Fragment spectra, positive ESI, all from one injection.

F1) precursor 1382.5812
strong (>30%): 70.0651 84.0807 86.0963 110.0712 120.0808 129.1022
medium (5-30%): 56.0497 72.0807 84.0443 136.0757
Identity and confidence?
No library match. Formula: undetermined. Small ions: 136.0757 C8H10NO+, 129.1022 C6H13N2O+, 120.0808 C8H10N+, 110.0712 C5H8N3+, 86.0963 C5H12N+, 84.0807 C5H10N+, 84.0443 C4H6NO+, 72.0807 C4H10N+, 70.0651 C4H8N+, 56.0497 C3H6N+. Often a marker: 136.0757 (tyrosine immonium), 120.0808 (phenylalanine immonium), 110.0712 (histidine immonium); isomers are possible. RT = 4.9 min

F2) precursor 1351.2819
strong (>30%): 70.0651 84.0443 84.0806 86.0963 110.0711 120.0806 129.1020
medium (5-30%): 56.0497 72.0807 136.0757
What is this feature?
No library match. Formula: undetermined. Small ions: 136.0757 C8H10NO+, 129.1020 C6H13N2O+, 120.0806 C8H10N+, 110.0711 C5H8N3+, 86.0963 C5H12N+, 84.0806 C5H10N+, 84.0443 C4H6NO+, 72.0807 C4H10N+, 70.0651 C4H8N+, 56.0497 C3H6N+. Often a marker: 136.0757 (tyrosine immonium), 120.0806 (phenylalanine immonium), 110.0711 (histidine immonium); isomers are possible. RT = 4.9 min

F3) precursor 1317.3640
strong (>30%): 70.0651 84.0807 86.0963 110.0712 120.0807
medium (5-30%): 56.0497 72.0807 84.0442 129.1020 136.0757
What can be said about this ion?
Tentative composition C63H63Cl2N10O18+. Another ion of the same compound would help confirm this. (p = 0.62). RT = 4.9 min.
Annotated peaks: 56.0497 C3H6N+; 70.0651 C4H8N+; 72.0807 C4H10N+; 84.0442 C4H6NO+; 84.0807 C5H10N+; 86.0963 C5H12N+; 110.0712 C5H8N3+; 120.0807 C8H10N+; 129.1020 C6H13N2O+; 136.0757 C8H10NO+

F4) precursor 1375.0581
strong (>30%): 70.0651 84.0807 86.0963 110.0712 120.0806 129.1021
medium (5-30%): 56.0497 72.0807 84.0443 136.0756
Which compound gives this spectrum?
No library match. Formula: undetermined. Small ions: 136.0756 C8H10NO+, 129.1021 C6H13N2O+, 120.0806 C8H10N+, 110.0712 C5H8N3+, 86.0963 C5H12N+, 84.0807 C5H10N+, 84.0443 C4H6NO+, 72.0807 C4H10N+, 70.0651 C4H8N+, 56.0497 C3H6N+. Often a marker: 136.0756 (tyrosine immonium), 120.0806 (phenylalanine immonium), 110.0712 (histidine immonium); isomers are possible. RT = 4.9 min

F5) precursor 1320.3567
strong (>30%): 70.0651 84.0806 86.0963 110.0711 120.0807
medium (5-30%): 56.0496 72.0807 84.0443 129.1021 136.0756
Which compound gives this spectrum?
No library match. Formula: undetermined. Small ions: 136.0756 C8H10NO+, 129.1021 C6H13N2O+, 120.0807 C8H10N+, 110.0711 C5H8N3+, 86.0963 C5H12N+, 84.0806 C5H10N+, 84.0443 C4H6NO+, 72.0807 C4H10N+, 70.0651 C4H8N+, 56.0496 C3H6N+. Often a marker: 120.0807 (phenylalanine immonium), 110.0711 (histidine immonium), 86.0963 (leucine or isoleucine immonium); isomers are possible. RT = 4.9 min

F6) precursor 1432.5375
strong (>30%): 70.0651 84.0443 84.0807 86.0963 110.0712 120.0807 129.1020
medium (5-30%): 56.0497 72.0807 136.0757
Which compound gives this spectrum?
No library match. Formula: undetermined. Small ions: 136.0757 C8H10NO+, 129.1020 C6H13N2O+, 120.0807 C8H10N+, 110.0712 C5H8N3+, 86.0963 C5H12N+, 84.0807 C5H10N+, 84.0443 C4H6NO+, 72.0807 C4H10N+, 70.0651 C4H8N+, 56.0497 C3H6N+. Often a marker: 120.0807 (phenylalanine immonium), 110.0712 (histidine immonium), 86.0963 (leucine or isoleucine immonium); isomers are possible. RT = 4.9 min

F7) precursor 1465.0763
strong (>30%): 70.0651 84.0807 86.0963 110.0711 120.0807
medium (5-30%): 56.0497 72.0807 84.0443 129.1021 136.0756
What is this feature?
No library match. Formula: undetermined. Small ions: 136.0756 C8H10NO+, 129.1021 C6H13N2O+, 120.0807 C8H10N+, 110.0711 C5H8N3+, 86.0963 C5H12N+, 84.0807 C5H10N+, 84.0443 C4H6NO+, 72.0807 C4H10N+, 70.0651 C4H8N+, 56.0497 C3H6N+. Often a marker: 120.0807 (phenylalanine immonium), 110.0711 (histidine immonium), 86.0963 (leucine or isoleucine immonium); isomers are possible. RT = 4.9 min

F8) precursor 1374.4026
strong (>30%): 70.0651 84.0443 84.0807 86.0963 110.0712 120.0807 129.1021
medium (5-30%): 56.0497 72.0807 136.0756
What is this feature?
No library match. Formula: undetermined. Small ions: 136.0756 C8H10NO+, 129.1021 C6H13N2O+, 120.0807 C8H10N+, 110.0712 C5H8N3+, 86.0963 C5H12N+, 84.0807 C5H10N+, 84.0443 C4H6NO+, 72.0807 C4H10N+, 70.0651 C4H8N+, 56.0497 C3H6N+. Often a marker: 136.0756 (tyrosine immonium), 120.0807 (phenylalanine immonium), 110.0712 (histidine immonium); isomers are possible. RT = 4.9 min

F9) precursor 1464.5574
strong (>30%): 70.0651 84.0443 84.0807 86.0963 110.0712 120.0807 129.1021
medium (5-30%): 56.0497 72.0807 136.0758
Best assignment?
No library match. Formula: undetermined. Small ions: 136.0758 C8H10NO+, 129.1021 C6H13N2O+, 120.0807 C8H10N+, 110.0712 C5H8N3+, 86.0963 C5H12N+, 84.0807 C5H10N+, 84.0443 C4H6NO+, 72.0807 C4H10N+, 70.0651 C4H8N+, 56.0497 C3H6N+. Often a marker: 120.0807 (phenylalanine immonium), 110.0712 (histidine immonium), 86.0963 (leucine or isoleucine immonium); isomers are possible. RT = 4.9 min

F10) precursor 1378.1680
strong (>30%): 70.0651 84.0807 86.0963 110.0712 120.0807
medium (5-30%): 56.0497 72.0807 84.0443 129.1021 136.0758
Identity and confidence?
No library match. Formula: undetermined. Small ions: 136.0758 C8H10NO+, 129.1021 C6H13N2O+, 120.0807 C8H10N+, 110.0712 C5H8N3+, 86.0963 C5H12N+, 84.0807 C5H10N+, 84.0443 C4H6NO+, 72.0807 C4H10N+, 70.0651 C4H8N+, 56.0497 C3H6N+. Often a marker: 136.0758 (tyrosine immonium), 120.0807 (phenylalanine immonium), 110.0712 (histidine immonium); isomers are possible. RT = 4.9 min

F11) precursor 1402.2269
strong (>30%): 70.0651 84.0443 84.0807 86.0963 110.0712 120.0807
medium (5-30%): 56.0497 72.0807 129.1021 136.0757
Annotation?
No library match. Formula: undetermined. Small ions: 136.0757 C8H10NO+, 129.1021 C6H13N2O+, 120.0807 C8H10N+, 110.0712 C5H8N3+, 86.0963 C5H12N+, 84.0807 C5H10N+, 84.0443 C4H6NO+, 72.0807 C4H10N+, 70.0651 C4H8N+, 56.0497 C3H6N+. Often a marker: 136.0757 (tyrosine immonium), 120.0807 (phenylalanine immonium), 110.0712 (histidine immonium); isomers are possible. RT = 4.9 min

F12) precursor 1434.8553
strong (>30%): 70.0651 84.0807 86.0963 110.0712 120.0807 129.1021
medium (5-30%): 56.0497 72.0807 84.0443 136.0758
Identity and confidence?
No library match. Formula: undetermined. Small ions: 136.0758 C8H10NO+, 129.1021 C6H13N2O+, 120.0807 C8H10N+, 110.0712 C5H8N3+, 86.0963 C5H12N+, 84.0807 C5H10N+, 84.0443 C4H6NO+, 72.0807 C4H10N+, 70.0651 C4H8N+, 56.0497 C3H6N+. Often a marker: 136.0758 (tyrosine immonium), 120.0807 (phenylalanine immonium), 110.0712 (histidine immonium); isomers are possible. RT = 4.9 min

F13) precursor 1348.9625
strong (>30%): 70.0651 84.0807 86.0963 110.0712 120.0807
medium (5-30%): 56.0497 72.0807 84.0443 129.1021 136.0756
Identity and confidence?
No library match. Formula: undetermined. Small ions: 136.0756 C8H10NO+, 129.1021 C6H13N2O+, 120.0807 C8H10N+, 110.0712 C5H8N3+, 86.0963 C5H12N+, 84.0807 C5H10N+, 84.0443 C4H6NO+, 72.0807 C4H10N+, 70.0651 C4H8N+, 56.0497 C3H6N+. Often a marker: 136.0756 (tyrosine immonium), 120.0807 (phenylalanine immonium), 110.0712 (histidine immonium); isomers are possible. RT = 4.9 min

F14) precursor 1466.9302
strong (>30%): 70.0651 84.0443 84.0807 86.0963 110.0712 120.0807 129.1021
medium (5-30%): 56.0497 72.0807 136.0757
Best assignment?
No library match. Formula: undetermined. Small ions: 136.0757 C8H10NO+, 129.1021 C6H13N2O+, 120.0807 C8H10N+, 110.0712 C5H8N3+, 86.0963 C5H12N+, 84.0807 C5H10N+, 84.0443 C4H6NO+, 72.0807 C4H10N+, 70.0651 C4H8N+, 56.0497 C3H6N+. Often a marker: 136.0757 (tyrosine immonium), 120.0807 (phenylalanine immonium), 110.0712 (histidine immonium); isomers are possible. RT = 4.9 min

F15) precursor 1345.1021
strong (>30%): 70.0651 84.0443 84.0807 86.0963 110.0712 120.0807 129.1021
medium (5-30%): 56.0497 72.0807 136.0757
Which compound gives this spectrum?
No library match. Formula: undetermined. Small ions: 136.0757 C8H10NO+, 129.1021 C6H13N2O+, 120.0807 C8H10N+, 110.0712 C5H8N3+, 86.0963 C5H12N+, 84.0807 C5H10N+, 84.0443 C4H6NO+, 72.0807 C4H10N+, 70.0651 C4H8N+, 56.0497 C3H6N+. Often a marker: 136.0757 (tyrosine immonium), 120.0807 (phenylalanine immonium), 110.0712 (histidine immonium); isomers are possible. RT = 4.9 min

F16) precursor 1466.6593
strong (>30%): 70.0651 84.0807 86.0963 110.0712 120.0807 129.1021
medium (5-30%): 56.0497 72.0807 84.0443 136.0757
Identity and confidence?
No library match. Formula: undetermined. Small ions: 136.0757 C8H10NO+, 129.1021 C6H13N2O+, 120.0807 C8H10N+, 110.0712 C5H8N3+, 86.0963 C5H12N+, 84.0807 C5H10N+, 84.0443 C4H6NO+, 72.0807 C4H10N+, 70.0651 C4H8N+, 56.0497 C3H6N+. Often a marker: 136.0757 (tyrosine immonium), 120.0807 (phenylalanine immonium), 110.0712 (histidine immonium); isomers are possible. RT = 4.9 min

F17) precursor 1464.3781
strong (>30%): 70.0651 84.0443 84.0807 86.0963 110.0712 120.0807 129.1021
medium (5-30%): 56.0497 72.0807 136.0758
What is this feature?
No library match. Formula: undetermined. Small ions: 136.0758 C8H10NO+, 129.1021 C6H13N2O+, 120.0807 C8H10N+, 110.0712 C5H8N3+, 86.0963 C5H12N+, 84.0807 C5H10N+, 84.0443 C4H6NO+, 72.0807 C4H10N+, 70.0651 C4H8N+, 56.0497 C3H6N+. Often a marker: 136.0758 (tyrosine immonium), 120.0807 (phenylalanine immonium), 110.0712 (histidine immonium); isomers are possible. RT = 4.9 min

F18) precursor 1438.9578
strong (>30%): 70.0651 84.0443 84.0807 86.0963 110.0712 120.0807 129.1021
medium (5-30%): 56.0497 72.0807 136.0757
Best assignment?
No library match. Formula: undetermined. Small ions: 136.0757 C8H10NO+, 129.1021 C6H13N2O+, 120.0807 C8H10N+, 110.0712 C5H8N3+, 86.0963 C5H12N+, 84.0807 C5H10N+, 84.0443 C4H6NO+, 72.0807 C4H10N+, 70.0651 C4H8N+, 56.0497 C3H6N+. Often a marker: 136.0757 (tyrosine immonium), 120.0807 (phenylalanine immonium), 110.0712 (histidine immonium); isomers are possible. RT = 4.9 min

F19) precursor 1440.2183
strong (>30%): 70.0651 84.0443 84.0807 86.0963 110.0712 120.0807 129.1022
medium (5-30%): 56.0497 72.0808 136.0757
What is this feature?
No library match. Formula: undetermined. Small ions: 136.0757 C8H10NO+, 129.1022 C6H13N2O+, 120.0807 C8H10N+, 110.0712 C5H8N3+, 86.0963 C5H12N+, 84.0807 C5H10N+, 84.0443 C4H6NO+, 72.0808 C4H10N+, 70.0651 C4H8N+, 56.0497 C3H6N+. Often a marker: 136.0757 (tyrosine immonium), 120.0807 (phenylalanine immonium), 110.0712 (histidine immonium); isomers are possible. RT = 4.9 min

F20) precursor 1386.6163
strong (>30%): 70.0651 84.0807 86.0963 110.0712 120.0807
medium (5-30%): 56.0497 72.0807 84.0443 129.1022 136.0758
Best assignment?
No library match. Formula: undetermined. Small ions: 136.0758 C8H10NO+, 129.1022 C6H13N2O+, 120.0807 C8H10N+, 110.0712 C5H8N3+, 86.0963 C5H12N+, 84.0807 C5H10N+, 84.0443 C4H6NO+, 72.0807 C4H10N+, 70.0651 C4H8N+, 56.0497 C3H6N+. Often a marker: 120.0807 (phenylalanine immonium), 110.0712 (histidine immonium), 84.0807 (lysine or pipecolate immonium); isomers are possible. RT = 4.9 min

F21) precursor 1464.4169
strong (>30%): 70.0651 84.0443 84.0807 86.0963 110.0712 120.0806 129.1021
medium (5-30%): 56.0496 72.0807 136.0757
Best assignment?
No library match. Formula: undetermined. Small ions: 136.0757 C8H10NO+, 129.1021 C6H13N2O+, 120.0806 C8H10N+, 110.0712 C5H8N3+, 86.0963 C5H12N+, 84.0807 C5H10N+, 84.0443 C4H6NO+, 72.0807 C4H10N+, 70.0651 C4H8N+, 56.0496 C3H6N+. Often a marker: 136.0757 (tyrosine immonium), 120.0806 (phenylalanine immonium), 110.0712 (histidine immonium); isomers are possible. RT = 4.9 min

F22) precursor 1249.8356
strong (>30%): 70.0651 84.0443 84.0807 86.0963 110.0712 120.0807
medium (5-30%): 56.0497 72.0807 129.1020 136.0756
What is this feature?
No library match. Formula: undetermined. Small ions: 136.0756 C8H10NO+, 129.1020 C6H13N2O+, 120.0807 C8H10N+, 110.0712 C5H8N3+, 86.0963 C5H12N+, 84.0807 C5H10N+, 84.0443 C4H6NO+, 72.0807 C4H10N+, 70.0651 C4H8N+, 56.0497 C3H6N+. Often a marker: 136.0756 (tyrosine immonium), 120.0807 (phenylalanine immonium), 110.0712 (histidine immonium); isomers are possible. RT = 4.9 min

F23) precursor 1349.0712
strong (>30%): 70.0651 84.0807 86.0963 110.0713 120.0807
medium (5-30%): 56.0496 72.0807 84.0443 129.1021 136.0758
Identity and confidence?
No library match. Formula: undetermined. Small ions: 136.0758 C8H10NO+, 129.1021 C6H13N2O+, 120.0807 C8H10N+, 110.0713 C5H8N3+, 86.0963 C5H12N+, 84.0807 C5H10N+, 84.0443 C4H6NO+, 72.0807 C4H10N+, 70.0651 C4H8N+, 56.0496 C3H6N+. Often a marker: 136.0758 (tyrosine immonium), 120.0807 (phenylalanine immonium), 110.0713 (histidine immonium); isomers are possible. RT = 4.9 min

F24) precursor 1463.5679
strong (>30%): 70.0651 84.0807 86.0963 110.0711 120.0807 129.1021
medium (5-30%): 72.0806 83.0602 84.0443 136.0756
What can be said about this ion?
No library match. Formula: undetermined. Small ions: 136.0756 C8H10NO+, 129.1021 C6H13N2O+, 120.0807 C8H10N+, 110.0711 C5H8N3+, 86.0963 C5H12N+, 84.0807 C5H10N+, 84.0443 C4H6NO+, 83.0602 C4H7N2+, 72.0806 C4H10N+, 70.0651 C4H8N+. Often a marker: 136.0756 (tyrosine immonium), 120.0807 (phenylalanine immonium), 110.0711 (histidine immonium); isomers are possible. RT = 4.9 min

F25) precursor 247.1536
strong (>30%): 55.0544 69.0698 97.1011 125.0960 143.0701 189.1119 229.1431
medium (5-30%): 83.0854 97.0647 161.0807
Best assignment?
Tentatively 9-(3-hydroxypropoxy)-9-oxononanoic acid, O=C(O)CCCCCCCC(=O)OCCCO (C12H22O5, [M+H]+). (p = 0.56). RT = 4.9 min.
Ranked candidates for C12H22O5 [M+H]+: 9-(3-hydroxypropoxy)-9-oxononanoic acid, O=C(O)CCCCCCCC(=O)OCCCO 0.56; 7-(5-hydroxypentoxy)-7-oxoheptanoic acid, O=C(O)CCCCCC(=O)OCCCCCO 0.08; 9-(2-hydroxypropoxy)-9-oxononanoic acid, CC(O)COC(=O)CCCCCCCC(=O)O 0.04; not listed 0.32
Annotated peaks: 55.0544 C4H7+ loss of C8H16O5; 69.0698 C5H9+ loss of C7H14O5; 83.0854 C6H11+ loss of C6H12O5; 97.0647 C6H9O+ loss of C6H14O4; 97.1011 C7H13+ loss of C5H10O5; 125.0960 C8H13O+ loss of C4H10O4; 143.0701 C7H11O3+ loss of C5H12O2; 161.0807 C7H13O4+ loss of C5H10O; 189.1119 C9H17O4+ loss of C3H6O; 229.1431 C12H21O4+ loss of H2O

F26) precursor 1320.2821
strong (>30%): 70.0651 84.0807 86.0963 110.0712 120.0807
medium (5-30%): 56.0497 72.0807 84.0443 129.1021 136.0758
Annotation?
Tentative composition C63H57Cl2KN9O17+. Another ion of the same compound would help confirm this. (p = 0.55). RT = 5.0 min.
Annotated peaks: 56.0497 C3H6N+; 70.0651 C4H8N+; 72.0807 C4H10N+; 84.0443 C4H6NO+; 84.0807 C5H10N+; 86.0963 C5H12N+; 110.0712 C5H8N3+; 120.0807 C8H10N+; 129.1021 C6H13N2O+; 136.0758 C8H10NO+

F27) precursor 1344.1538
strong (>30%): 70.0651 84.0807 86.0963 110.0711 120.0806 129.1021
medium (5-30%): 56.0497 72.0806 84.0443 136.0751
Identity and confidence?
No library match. Formula: undetermined. Small ions: 136.0751 C8H10NO+, 129.1021 C6H13N2O+, 120.0806 C8H10N+, 110.0711 C5H8N3+, 86.0963 C5H12N+, 84.0807 C5H10N+, 84.0443 C4H6NO+, 72.0806 C4H10N+, 70.0651 C4H8N+, 56.0497 C3H6N+. Often a marker: 136.0751 (tyrosine immonium), 120.0806 (phenylalanine immonium), 110.0711 (histidine immonium); isomers are possible. RT = 5.0 min

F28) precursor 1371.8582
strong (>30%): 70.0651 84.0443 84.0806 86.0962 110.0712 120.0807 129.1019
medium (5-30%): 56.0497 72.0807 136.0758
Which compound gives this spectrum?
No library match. Formula: undetermined. Small ions: 136.0758 C8H10NO+, 129.1019 C6H13N2O+, 120.0807 C8H10N+, 110.0712 C5H8N3+, 86.0962 C5H12N+, 84.0806 C5H10N+, 84.0443 C4H6NO+, 72.0807 C4H10N+, 70.0651 C4H8N+, 56.0497 C3H6N+. Often a marker: 136.0758 (tyrosine immonium), 120.0807 (phenylalanine immonium), 110.0712 (histidine immonium); isomers are possible. RT = 5.0 min

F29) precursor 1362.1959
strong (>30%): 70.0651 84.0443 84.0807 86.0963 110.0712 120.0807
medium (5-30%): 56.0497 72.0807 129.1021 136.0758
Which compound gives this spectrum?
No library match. Formula: undetermined. Small ions: 136.0758 C8H10NO+, 129.1021 C6H13N2O+, 120.0807 C8H10N+, 110.0712 C5H8N3+, 86.0963 C5H12N+, 84.0807 C5H10N+, 84.0443 C4H6NO+, 72.0807 C4H10N+, 70.0651 C4H8N+, 56.0497 C3H6N+. Often a marker: 136.0758 (tyrosine immonium), 120.0807 (phenylalanine immonium), 110.0712 (histidine immonium); isomers are possible. RT = 5.0 min

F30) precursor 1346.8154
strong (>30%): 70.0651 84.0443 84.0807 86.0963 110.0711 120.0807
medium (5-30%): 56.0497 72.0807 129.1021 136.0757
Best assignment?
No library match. Formula: undetermined. Small ions: 136.0757 C8H10NO+, 129.1021 C6H13N2O+, 120.0807 C8H10N+, 110.0711 C5H8N3+, 86.0963 C5H12N+, 84.0807 C5H10N+, 84.0443 C4H6NO+, 72.0807 C4H10N+, 70.0651 C4H8N+, 56.0497 C3H6N+. Often a marker: 136.0757 (tyrosine immonium), 120.0807 (phenylalanine immonium), 110.0711 (histidine immonium); isomers are possible. RT = 5.0 min

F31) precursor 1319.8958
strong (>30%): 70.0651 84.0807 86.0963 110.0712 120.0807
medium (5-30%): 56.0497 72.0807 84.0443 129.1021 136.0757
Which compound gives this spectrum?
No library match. Formula: undetermined. Small ions: 136.0757 C8H10NO+, 129.1021 C6H13N2O+, 120.0807 C8H10N+, 110.0712 C5H8N3+, 86.0963 C5H12N+, 84.0807 C5H10N+, 84.0443 C4H6NO+, 72.0807 C4H10N+, 70.0651 C4H8N+, 56.0497 C3H6N+. Often a marker: 136.0757 (tyrosine immonium), 120.0807 (phenylalanine immonium), 110.0712 (histidine immonium); isomers are possible. RT = 5.0 min

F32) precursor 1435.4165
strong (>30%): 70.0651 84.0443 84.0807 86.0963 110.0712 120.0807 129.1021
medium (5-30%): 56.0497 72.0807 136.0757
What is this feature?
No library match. Formula: undetermined. Small ions: 136.0757 C8H10NO+, 129.1021 C6H13N2O+, 120.0807 C8H10N+, 110.0712 C5H8N3+, 86.0963 C5H12N+, 84.0807 C5H10N+, 84.0443 C4H6NO+, 72.0807 C4H10N+, 70.0651 C4H8N+, 56.0497 C3H6N+. Often a marker: 136.0757 (tyrosine immonium), 120.0807 (phenylalanine immonium), 110.0712 (histidine immonium); isomers are possible. RT = 5.0 min

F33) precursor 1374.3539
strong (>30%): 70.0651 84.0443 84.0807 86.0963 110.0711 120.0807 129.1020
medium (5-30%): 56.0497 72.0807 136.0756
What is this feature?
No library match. Formula: undetermined. Small ions: 136.0756 C8H10NO+, 129.1020 C6H13N2O+, 120.0807 C8H10N+, 110.0711 C5H8N3+, 86.0963 C5H12N+, 84.0807 C5H10N+, 84.0443 C4H6NO+, 72.0807 C4H10N+, 70.0651 C4H8N+, 56.0497 C3H6N+. Often a marker: 136.0756 (tyrosine immonium), 120.0807 (phenylalanine immonium), 110.0711 (histidine immonium); isomers are possible. RT = 5.0 min

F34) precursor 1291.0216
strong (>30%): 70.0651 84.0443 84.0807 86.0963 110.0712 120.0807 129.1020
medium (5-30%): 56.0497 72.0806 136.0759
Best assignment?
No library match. Formula: undetermined. Small ions: 136.0759 C8H10NO+, 129.1020 C6H13N2O+, 120.0807 C8H10N+, 110.0712 C5H8N3+, 86.0963 C5H12N+, 84.0807 C5H10N+, 84.0443 C4H6NO+, 72.0806 C4H10N+, 70.0651 C4H8N+, 56.0497 C3H6N+. Often a marker: 136.0759 (tyrosine immonium), 120.0807 (phenylalanine immonium), 110.0712 (histidine immonium); isomers are possible. RT = 5.0 min

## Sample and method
Species: Mus musculus
MS platform: Q Exactive
Material: blood serum
Genotype: Baat knockout
Extract: 70% methanol
Project: BAAT knockout mouse metabolome
MassIVE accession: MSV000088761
